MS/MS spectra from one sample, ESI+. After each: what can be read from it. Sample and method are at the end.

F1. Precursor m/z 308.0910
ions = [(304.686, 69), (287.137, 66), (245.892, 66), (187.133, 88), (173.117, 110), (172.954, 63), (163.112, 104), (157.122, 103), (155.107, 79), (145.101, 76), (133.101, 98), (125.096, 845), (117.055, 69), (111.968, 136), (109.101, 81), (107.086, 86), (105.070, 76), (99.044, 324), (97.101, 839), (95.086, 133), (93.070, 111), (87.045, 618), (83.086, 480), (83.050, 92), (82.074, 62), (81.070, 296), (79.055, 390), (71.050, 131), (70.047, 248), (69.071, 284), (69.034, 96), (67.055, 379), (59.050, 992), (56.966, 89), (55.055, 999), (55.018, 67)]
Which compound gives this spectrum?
Fragments with one fitting formula: 117.055 C5H9O3+, 107.086 C8H11+, 105.070 C8H9+, 97.101 C7H13+, 95.086 C7H11+, 93.070 C7H9+, 87.045 C4H7O2+, 83.086 C6H11+, 81.070 C6H9+, 79.055 C6H7+, 69.071 C5H9+, 67.055 C5H7+, 59.050 C3H7O+, 55.055 C4H7+, 55.018 C3H3O+. Ranked ion formulas (unconfirmed): C10H18N3O6S+ (92% of fragment height). RT 334 s.

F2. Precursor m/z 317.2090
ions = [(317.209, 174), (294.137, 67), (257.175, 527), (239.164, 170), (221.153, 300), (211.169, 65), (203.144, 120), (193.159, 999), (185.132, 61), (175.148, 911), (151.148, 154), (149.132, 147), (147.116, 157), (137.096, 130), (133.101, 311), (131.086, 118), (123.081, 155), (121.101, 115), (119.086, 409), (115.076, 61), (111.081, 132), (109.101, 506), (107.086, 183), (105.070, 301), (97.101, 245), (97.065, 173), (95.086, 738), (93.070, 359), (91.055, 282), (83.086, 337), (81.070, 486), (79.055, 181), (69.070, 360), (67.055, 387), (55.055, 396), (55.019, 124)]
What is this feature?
C20H29O3+; most likely C20H28O3 as [M+H]+. No structure assigned. A better scan would help confirm this. (p = 0.74). RT 334 s.
Assigned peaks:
55.019 C3H3O+
55.055 C4H7+
67.055 C5H7+
69.070 C5H9+
79.055 C6H7+
81.070 C6H9+
83.086 C6H11+
91.055 C7H7+
93.070 C7H9+
95.086 C7H11+
97.065 C6H9O+
97.101 C7H13+
105.070 C8H9+
107.086 C8H11+
109.101 C8H13+
111.081 C7H11O+
115.076 C6H11O2+
119.086 C9H11+
121.101 C9H13+
123.081 C8H11O+
131.086 C10H11+
133.101 C10H13+
137.096 C9H13O+
147.116 C11H15+
149.132 C11H17+
151.148 C11H19+
175.148 C13H19+
185.132 C14H17+
193.159 C13H21O+
203.144 C14H19O+
211.169 C13H23O2+
221.153 C14H21O2+ (C6H8O lost)
239.164 C14H23O3+ (C6H6 lost)
317.209 C20H29O3+ precursor

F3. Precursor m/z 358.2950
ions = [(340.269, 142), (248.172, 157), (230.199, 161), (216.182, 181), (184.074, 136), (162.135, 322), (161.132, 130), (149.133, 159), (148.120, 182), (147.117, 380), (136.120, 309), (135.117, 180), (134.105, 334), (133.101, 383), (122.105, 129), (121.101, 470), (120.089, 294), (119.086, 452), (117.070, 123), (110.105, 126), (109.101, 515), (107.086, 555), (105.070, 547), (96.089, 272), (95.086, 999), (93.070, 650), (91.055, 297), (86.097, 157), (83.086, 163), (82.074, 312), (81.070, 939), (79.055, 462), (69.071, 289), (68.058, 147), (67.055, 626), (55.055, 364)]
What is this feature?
Ion formula probably C20H40NO4+. A better scan would help confirm this. (p = 0.75). RT 335 s.
Assigned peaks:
55.055 C4H7+
67.055 C5H7+
69.071 C5H9+
79.055 C6H7+
81.070 C6H9+
83.086 C6H11+
86.097 C5H12N+
91.055 C7H7+
93.070 C7H9+
95.086 C7H11+
105.070 C8H9+
107.086 C8H11+
109.101 C8H13+
117.070 C9H9+
119.086 C9H11+
121.101 C9H13+
133.101 C10H13+
135.117 C10H15+
147.117 C11H15+
149.133 C11H17+
161.132 C12H17+

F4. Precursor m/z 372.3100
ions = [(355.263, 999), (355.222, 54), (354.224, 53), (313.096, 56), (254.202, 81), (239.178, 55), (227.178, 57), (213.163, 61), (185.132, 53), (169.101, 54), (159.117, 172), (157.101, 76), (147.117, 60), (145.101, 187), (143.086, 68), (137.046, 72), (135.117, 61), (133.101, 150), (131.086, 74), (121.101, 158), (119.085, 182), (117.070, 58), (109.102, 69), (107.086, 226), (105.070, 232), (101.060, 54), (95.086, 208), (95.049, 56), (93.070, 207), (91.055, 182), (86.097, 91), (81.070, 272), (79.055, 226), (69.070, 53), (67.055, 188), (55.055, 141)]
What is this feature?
Ion formula probably C21H42NO4+. A better scan would help confirm this. (p = 0.89). RT 335 s.
Assigned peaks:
55.055 C4H7+
67.055 C5H7+
69.070 C5H9+
79.055 C6H7+
81.070 C6H9+
86.097 C5H12N+
91.055 C7H7+
93.070 C7H9+
95.049 C6H7O+
95.086 C7H11+
101.060 C5H9O2+
105.070 C8H9+
107.086 C8H11+
109.102 C8H13+
117.070 C9H9+
119.085 C9H11+
121.101 C9H13+
131.086 C10H11+
133.101 C10H13+
135.117 C10H15+
143.086 C11H11+
145.101 C11H13+
147.117 C11H15+
157.101 C12H13+
159.117 C12H15+
169.101 C13H13+
185.132 C14H17+

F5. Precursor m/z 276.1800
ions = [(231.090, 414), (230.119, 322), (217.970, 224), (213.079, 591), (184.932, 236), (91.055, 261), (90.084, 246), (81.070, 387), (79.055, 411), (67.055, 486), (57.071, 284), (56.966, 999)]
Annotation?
Ion formula probably C13H26NO5+. A better scan would help confirm this. RT 335 s.

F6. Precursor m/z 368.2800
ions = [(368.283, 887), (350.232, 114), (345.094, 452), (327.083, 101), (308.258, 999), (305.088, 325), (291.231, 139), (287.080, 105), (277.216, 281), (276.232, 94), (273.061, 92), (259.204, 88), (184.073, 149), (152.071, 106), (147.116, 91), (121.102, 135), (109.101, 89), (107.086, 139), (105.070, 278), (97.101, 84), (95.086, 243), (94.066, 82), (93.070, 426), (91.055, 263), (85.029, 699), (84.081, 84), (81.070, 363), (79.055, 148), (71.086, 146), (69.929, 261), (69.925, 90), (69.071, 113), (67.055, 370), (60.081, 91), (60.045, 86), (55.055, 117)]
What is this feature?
Ion formula probably C21H38NO4+. (p = 0.84). RT 335 s.
Assigned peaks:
55.055 C4H7+
60.045 C2H6NO+
60.081 C3H10N+
67.055 C5H7+
69.071 C5H9+
71.086 C5H11+
79.055 C6H7+
81.070 C6H9+
84.081 C5H10N+
85.029 C4H5O2+
91.055 C7H7+
93.070 C7H9+
94.066 C6H8N+
95.086 C7H11+
97.101 C7H13+
105.070 C8H9+
107.086 C8H11+
109.101 C8H13+
121.102 C9H13+
147.116 C11H15+
152.071 C8H10NO2+
276.232 C18H30NO+ (C3H8O3 lost)
277.216 C18H29O2+ (C3H9NO2 lost)
291.231 C19H31O2+ (C2H7NO2 lost)
308.258 C19H34NO2+ (C2H4O2 lost)
368.283 C21H38NO4+ precursor

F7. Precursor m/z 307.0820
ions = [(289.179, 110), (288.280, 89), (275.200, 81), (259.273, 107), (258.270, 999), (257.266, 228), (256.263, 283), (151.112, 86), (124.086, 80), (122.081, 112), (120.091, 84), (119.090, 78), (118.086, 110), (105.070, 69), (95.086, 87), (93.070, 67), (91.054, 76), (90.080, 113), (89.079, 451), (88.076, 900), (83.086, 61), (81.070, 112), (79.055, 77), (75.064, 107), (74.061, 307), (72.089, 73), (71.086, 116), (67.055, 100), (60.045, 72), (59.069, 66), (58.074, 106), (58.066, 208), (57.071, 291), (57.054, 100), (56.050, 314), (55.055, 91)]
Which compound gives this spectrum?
Ion formula probably C16H11N4O3+. The call may need more than this one scan. RT 336 s.

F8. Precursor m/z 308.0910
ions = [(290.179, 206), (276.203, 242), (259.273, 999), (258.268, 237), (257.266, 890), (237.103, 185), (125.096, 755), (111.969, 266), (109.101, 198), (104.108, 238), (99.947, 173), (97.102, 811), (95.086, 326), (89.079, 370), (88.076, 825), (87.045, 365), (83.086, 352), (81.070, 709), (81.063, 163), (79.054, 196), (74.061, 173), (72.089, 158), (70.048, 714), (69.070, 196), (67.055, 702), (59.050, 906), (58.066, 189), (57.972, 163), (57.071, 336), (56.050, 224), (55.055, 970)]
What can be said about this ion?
Fragments with one fitting formula: 104.108 C5H14NO+, 97.102 C7H13+, 95.086 C7H11+, 88.076 C4H10NO+, 87.045 C4H7O2+, 83.086 C6H11+, 81.070 C6H9+, 79.054 C6H7+, 74.061 C3H8NO+, 69.070 C5H9+, 67.055 C5H7+, 59.050 C3H7O+, 58.066 C3H8N+, 57.071 C4H9+, 56.050 C3H6N+, 55.055 C4H7+. Commonly read as 104.108 (choline), though other structures fit. RT 336 s.

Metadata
Species: Papio
Instrument: Q Exactive
Preparation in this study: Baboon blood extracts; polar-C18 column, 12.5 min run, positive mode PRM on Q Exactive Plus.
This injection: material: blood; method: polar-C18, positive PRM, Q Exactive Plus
Dataset: Massive UTEP BB Pos PRM 04192019
